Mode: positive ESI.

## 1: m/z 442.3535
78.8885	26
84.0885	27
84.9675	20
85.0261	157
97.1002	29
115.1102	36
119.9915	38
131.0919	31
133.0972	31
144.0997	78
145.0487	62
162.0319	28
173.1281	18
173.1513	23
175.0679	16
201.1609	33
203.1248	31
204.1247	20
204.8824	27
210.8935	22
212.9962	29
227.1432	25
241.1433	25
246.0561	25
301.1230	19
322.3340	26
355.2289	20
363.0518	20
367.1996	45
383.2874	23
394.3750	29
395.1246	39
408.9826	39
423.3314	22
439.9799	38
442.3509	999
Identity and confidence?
Tentative composition C25H48NO5+. This scan alone may not settle the call. Observed at 4.1 min.

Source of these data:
Organism or sample type: Mus musculus
Acquired on: Bruker impact HD (Q-TOF)
Time: embryonic day 15.5
Title: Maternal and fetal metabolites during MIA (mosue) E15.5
Keywords: pregnancy, microbiome, fetomaternal, E15.5
